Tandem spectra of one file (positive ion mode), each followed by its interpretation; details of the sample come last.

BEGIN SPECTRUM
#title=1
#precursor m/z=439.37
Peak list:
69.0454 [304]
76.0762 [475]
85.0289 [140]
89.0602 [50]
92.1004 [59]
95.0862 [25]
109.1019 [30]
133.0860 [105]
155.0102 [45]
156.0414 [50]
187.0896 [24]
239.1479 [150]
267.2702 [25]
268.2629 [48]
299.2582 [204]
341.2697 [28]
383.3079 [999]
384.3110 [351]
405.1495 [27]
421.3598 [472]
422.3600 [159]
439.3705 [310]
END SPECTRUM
Low-mass fragments fit 133.0860 C6H13O3+, 89.0602 C4H9O2+, 85.0289 C4H5O2+, 76.0762 C3H10NO+, 69.0454 C3H5N2+. RT 15.8 min.

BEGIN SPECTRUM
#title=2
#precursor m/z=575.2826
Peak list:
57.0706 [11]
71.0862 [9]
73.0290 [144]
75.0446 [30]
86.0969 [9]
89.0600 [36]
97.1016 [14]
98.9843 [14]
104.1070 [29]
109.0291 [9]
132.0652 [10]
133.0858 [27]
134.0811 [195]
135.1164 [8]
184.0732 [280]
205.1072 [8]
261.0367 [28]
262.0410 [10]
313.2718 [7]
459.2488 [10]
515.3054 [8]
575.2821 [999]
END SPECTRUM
Low-mass fragments fit 134.0811 C5H12NO3+, 104.1070 C5H14NO+, 89.0600 C4H9O2+, 75.0446 C3H7O2+, 73.0290 C3H5O2+. RT 15.8 min.

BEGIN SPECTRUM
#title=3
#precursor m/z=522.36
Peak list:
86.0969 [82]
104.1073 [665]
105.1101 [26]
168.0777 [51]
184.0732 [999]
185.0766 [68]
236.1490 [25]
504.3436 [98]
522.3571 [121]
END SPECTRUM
Low-mass fragments fit 104.1073 C5H14NO+, 86.0969 C5H12N+. RT 15.2 min.

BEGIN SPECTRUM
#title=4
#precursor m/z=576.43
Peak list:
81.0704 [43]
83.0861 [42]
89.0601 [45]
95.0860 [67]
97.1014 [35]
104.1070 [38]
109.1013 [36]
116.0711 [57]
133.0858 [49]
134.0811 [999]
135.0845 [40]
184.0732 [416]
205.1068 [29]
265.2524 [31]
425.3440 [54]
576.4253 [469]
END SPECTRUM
Low-mass fragments fit 134.0811 C5H12NO3+, 116.0711 C5H10NO2+, 95.0860 C7H11+. RT 15.6 min.

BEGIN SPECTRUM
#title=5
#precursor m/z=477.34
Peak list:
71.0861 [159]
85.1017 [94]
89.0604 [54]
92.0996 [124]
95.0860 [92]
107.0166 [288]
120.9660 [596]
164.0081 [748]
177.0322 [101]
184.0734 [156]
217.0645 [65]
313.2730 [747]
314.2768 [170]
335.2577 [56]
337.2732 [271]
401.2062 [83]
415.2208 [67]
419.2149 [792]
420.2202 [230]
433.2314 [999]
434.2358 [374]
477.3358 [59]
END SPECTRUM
Low-mass fragments fit 95.0860 C7H11+, 89.0604 C4H9O2+, 85.1017 C6H13+, 71.0861 C5H11+. RT 14.9 min.

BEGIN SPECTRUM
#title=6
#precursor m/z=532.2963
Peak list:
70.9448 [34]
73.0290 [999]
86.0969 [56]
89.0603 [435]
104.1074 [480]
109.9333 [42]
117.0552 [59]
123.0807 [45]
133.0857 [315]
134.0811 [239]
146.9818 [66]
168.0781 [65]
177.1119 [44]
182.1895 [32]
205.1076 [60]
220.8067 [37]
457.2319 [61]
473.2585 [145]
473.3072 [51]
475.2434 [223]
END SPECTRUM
Low-mass fragments fit 134.0811 C5H12NO3+, 117.0552 C5H9O3+, 104.1074 C5H14NO+, 89.0603 C4H9O2+, 86.0969 C5H12N+, 73.0290 C3H5O2+. RT 15.4 min.

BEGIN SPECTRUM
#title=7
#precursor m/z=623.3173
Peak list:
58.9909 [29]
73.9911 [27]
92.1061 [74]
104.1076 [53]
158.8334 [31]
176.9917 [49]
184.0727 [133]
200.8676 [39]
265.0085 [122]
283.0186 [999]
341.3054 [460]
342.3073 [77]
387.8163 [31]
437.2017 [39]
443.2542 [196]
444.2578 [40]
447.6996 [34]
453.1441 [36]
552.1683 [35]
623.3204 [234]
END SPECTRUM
Low-mass fragments fit 104.1076 C5H14NO+. RT 15.7 min.

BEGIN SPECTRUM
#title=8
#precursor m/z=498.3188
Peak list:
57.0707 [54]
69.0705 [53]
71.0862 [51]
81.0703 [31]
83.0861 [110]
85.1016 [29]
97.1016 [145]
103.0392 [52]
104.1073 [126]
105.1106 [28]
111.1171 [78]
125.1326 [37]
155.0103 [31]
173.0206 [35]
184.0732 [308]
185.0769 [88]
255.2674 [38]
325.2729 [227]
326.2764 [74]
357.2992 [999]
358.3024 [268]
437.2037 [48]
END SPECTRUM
Low-mass fragments fit 111.1171 C8H15+, 104.1073 C5H14NO+, 103.0392 C4H7O3+, 97.1016 C7H13+, 83.0861 C6H11+, 71.0862 C5H11+, 69.0705 C5H9+. RT 15.7 min.

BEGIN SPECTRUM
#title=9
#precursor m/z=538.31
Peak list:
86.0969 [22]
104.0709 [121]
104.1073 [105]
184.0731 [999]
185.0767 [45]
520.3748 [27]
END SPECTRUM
Low-mass fragments fit 104.1073 C5H14NO+, 104.0709 C4H10NO2+. RT 15.0 min.

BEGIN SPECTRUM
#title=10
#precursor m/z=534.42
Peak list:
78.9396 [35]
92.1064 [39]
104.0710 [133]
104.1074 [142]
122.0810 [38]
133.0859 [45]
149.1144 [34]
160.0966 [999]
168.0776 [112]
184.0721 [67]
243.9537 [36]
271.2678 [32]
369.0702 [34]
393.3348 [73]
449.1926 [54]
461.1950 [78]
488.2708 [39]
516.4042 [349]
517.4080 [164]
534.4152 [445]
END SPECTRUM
Low-mass fragments fit 168.0776 C7H10N3O2+, 104.1074 C5H14NO+, 104.0710 C4H10NO2+. RT 14.8 min.

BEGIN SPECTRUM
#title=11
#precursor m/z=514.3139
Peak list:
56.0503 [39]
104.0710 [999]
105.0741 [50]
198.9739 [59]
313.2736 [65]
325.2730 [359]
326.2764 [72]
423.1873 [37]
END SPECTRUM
Low-mass fragments fit 104.0710 C4H10NO2+. RT 15.3 min.

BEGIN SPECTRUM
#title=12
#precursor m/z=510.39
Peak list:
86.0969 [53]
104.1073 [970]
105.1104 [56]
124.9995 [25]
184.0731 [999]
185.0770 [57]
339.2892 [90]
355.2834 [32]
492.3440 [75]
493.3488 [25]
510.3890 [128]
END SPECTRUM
Low-mass fragments fit 104.1073 C5H14NO+, 86.0969 C5H12N+. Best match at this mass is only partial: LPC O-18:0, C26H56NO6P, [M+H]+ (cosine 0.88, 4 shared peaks). RT 14.8 min.

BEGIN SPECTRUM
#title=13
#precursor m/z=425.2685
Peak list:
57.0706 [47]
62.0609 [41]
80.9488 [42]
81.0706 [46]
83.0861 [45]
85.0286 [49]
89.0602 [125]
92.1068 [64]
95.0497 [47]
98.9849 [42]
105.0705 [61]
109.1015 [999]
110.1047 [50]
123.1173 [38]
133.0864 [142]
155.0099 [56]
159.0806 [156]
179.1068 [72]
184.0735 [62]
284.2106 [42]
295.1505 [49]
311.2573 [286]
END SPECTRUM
Low-mass fragments fit 133.0864 C6H13O3+, 109.1015 C8H13+, 105.0705 C8H9+, 89.0602 C4H9O2+. RT 15.6 min.

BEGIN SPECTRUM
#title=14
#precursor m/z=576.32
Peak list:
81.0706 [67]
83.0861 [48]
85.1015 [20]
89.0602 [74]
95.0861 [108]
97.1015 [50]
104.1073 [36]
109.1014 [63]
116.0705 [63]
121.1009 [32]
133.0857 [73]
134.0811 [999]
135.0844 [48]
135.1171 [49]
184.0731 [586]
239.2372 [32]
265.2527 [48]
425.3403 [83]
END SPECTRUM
Low-mass fragments fit 134.0811 C5H12NO3+, 116.0705 C5H10NO2+, 109.1014 C8H13+, 97.1015 C7H13+, 95.0861 C7H11+, 89.0602 C4H9O2+, 81.0706 C6H9+. RT 15.6 min.

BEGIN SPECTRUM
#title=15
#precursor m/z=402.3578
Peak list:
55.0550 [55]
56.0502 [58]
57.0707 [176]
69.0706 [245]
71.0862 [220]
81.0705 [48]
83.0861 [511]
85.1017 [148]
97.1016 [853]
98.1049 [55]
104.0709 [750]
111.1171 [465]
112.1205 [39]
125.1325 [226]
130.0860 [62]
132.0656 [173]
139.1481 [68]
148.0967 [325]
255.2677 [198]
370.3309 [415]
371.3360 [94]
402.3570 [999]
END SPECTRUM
Low-mass fragments fit 148.0967 C6H14NO3+, 139.1481 C10H19+, 132.0656 C5H10NO3+, 125.1325 C9H17+, 111.1171 C8H15+, 104.0709 C4H10NO2+, 97.1016 C7H13+, 85.1017 C6H13+, 83.0861 C6H11+, 81.0705 C6H9+, 71.0862 C5H11+, 69.0706 C5H9+, 56.0502 C3H6N+, 55.0550 C4H7+. RT 15.7 min.

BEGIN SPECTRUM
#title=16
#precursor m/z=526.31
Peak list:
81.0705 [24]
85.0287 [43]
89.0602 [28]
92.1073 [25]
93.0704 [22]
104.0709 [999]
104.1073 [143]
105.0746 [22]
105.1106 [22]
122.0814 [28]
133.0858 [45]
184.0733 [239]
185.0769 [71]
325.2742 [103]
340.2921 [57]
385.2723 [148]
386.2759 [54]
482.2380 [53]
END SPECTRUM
Low-mass fragments fit 104.1073 C5H14NO+, 104.0709 C4H10NO2+. RT 15.0 min.

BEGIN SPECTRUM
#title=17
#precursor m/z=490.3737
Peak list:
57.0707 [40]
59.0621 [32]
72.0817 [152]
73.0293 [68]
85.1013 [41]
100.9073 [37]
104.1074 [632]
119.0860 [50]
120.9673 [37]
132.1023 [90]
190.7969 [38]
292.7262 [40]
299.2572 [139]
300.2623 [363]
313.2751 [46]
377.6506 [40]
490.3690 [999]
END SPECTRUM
Low-mass fragments fit 132.1023 C6H14NO2+, 119.0860 C9H11+, 104.1074 C5H14NO+, 85.1013 C6H13+. RT 15.4 min.

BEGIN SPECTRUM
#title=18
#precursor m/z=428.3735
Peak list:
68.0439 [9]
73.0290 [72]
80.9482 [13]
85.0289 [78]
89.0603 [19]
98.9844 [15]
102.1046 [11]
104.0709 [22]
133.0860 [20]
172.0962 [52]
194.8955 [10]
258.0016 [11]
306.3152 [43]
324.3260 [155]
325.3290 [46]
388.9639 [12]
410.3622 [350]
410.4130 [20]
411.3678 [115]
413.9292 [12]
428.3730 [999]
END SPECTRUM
Low-mass fragments fit 133.0860 C6H13O3+, 104.0709 C4H10NO2+, 89.0603 C4H9O2+, 85.0289 C4H5O2+, 73.0290 C3H5O2+. RT 15.7 min.

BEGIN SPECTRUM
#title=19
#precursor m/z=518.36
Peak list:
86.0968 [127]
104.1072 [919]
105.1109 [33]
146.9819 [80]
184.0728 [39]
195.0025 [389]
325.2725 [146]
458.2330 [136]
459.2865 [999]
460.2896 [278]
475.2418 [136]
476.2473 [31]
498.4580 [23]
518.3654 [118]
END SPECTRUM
Low-mass fragments fit 104.1072 C5H14NO+, 86.0968 C5H12N+. RT 15.2 min.

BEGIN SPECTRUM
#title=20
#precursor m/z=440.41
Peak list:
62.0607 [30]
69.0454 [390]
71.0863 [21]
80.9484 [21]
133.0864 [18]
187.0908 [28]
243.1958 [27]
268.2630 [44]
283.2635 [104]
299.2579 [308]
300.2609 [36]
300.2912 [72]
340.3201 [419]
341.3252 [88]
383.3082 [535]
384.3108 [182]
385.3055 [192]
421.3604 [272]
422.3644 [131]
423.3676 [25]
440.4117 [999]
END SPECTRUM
Low-mass fragments fit 69.0454 C3H5N2+, 62.0607 C2H8NO+. RT 15.4 min.

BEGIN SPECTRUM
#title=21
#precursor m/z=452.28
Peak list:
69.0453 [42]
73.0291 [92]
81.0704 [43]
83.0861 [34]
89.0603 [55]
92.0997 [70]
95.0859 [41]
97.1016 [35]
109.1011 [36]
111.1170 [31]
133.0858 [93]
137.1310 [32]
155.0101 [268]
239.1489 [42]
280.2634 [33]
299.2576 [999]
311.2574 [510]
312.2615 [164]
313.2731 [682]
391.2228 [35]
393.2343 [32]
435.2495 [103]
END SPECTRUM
Low-mass fragments fit 89.0603 C4H9O2+, 73.0291 C3H5O2+. RT 15.1 min.

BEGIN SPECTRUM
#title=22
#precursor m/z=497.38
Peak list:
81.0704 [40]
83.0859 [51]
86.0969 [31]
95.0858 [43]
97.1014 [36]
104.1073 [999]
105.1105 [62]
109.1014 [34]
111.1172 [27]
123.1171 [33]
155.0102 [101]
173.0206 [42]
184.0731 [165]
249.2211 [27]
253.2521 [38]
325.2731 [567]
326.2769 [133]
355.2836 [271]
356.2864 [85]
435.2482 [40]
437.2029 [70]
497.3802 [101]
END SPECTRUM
Low-mass fragments fit 104.1073 C5H14NO+, 83.0859 C6H11+. RT 15.1 min.

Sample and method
Sample origin: Theonella swinhoei
Acquired on: Q Exactive
Preparation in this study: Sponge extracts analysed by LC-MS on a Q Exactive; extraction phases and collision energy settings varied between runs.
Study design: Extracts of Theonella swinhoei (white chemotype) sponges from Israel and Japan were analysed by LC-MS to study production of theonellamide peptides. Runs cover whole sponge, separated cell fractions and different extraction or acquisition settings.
Sample metadata: material: sponge tissue
Dataset: Theonella swinhoei (white chemotype)
